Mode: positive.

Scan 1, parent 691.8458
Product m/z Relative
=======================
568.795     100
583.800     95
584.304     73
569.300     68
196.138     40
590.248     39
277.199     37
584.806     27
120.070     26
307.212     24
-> Unassigned. It comes off at 2.3 min.

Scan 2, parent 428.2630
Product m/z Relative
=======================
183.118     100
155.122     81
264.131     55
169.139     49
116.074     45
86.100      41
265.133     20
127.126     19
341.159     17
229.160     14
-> Tentative composition C20H35N4O6+. The selected precursor is its M+1 isotope peak. It comes off at 2.4 min.

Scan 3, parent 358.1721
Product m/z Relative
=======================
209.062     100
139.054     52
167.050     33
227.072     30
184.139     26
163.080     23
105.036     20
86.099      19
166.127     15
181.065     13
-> Tentative composition C14H24N5O6+. This spectrum alone may not be enough to confirm it. It comes off at 2.5 min.

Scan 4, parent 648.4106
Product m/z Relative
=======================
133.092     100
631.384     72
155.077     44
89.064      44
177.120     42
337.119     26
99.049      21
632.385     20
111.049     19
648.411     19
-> Tentative composition C32H54N7O7+. This ion alone may not settle the call. It comes off at 3.3 min.

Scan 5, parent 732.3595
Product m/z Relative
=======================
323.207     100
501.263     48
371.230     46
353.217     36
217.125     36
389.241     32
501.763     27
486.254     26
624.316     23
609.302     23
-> Candidate ion formulas, none certain: C31H59NO16P+ (91% of fragment height). It comes off at 2.4 min.

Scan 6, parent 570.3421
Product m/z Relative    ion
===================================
570.344     100         precursor
213.133     63
323.211     25          C15H31O7+
245.106     13
214.135     8
217.111     7
116.075     7
371.234     7
324.215     6
353.223     5
-> Tentative composition C24H53NNaO12+. This ion alone may not settle the call. It comes off at 3.3 min.

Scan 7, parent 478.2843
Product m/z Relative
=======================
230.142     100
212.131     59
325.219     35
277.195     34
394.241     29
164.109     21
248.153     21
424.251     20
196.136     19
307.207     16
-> Precursor loses 3 H2O to 424.251. Candidate ion formulas, none certain: C23H46NO5P2+ (100% of fragment height). It comes off at 1.7 min.

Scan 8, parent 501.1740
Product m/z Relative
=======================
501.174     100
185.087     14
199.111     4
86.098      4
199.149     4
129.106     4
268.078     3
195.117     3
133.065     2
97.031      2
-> Low-mass fragments fit 86.098 C5H12N+. Often a marker: 86.098 (leucine or isoleucine immonium); isomers are possible. It comes off at 2.5 min.

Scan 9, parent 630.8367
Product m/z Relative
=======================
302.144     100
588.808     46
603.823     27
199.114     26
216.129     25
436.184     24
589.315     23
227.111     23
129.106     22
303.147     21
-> Precursor loses HCN to 603.823. It comes off at 2.7 min.

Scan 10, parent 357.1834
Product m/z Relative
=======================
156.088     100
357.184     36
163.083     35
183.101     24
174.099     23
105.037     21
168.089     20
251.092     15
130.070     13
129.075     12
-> Ion formula C20H25N2O4+; adduct and structure open. This scan alone may not settle the call. It comes off at 3.5 min.

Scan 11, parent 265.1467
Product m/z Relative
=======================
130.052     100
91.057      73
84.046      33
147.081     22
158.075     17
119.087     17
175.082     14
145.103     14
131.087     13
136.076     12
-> Tentative composition C15H21O4+. This scan alone may not settle the call. Some main peaks are unassigned, so the spectrum may be mixed. It comes off at 1.9 min.

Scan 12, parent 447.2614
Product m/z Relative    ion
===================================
86.100      100
201.130     99          C14H17O+
229.126     32          C7H18N4NaO3+
219.142     24
293.161     20
245.139     17
260.076     14
202.133     14
232.079     12
315.123     12          C16H20NaO5+
-> Tentative composition C21H36N4NaO5+. This ion alone may not settle the call. It comes off at 2.8 min.

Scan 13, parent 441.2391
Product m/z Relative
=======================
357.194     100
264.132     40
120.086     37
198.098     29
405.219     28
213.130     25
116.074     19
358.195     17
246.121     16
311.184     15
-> Precursor loses 2 H2O to 405.219. It comes off at 2.8 min.

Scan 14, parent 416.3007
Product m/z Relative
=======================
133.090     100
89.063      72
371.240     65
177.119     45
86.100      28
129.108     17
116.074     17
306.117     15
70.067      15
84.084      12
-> Low-mass fragments fit 70.067 C4H8N+. It comes off at 2.8 min.

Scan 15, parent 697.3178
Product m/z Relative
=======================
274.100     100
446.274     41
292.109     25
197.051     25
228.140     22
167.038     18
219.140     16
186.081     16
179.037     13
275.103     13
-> Not annotated. It comes off at 2.3 min.

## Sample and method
Sample origin: Homo sapiens
Mass spectrometer: maXis
Preparation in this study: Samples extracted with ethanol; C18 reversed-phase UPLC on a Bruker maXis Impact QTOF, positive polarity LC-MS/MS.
Method: C18 RP-UPLC maXis Impact positive mode
Material: feces
Clinical group: healthy late preterm infant
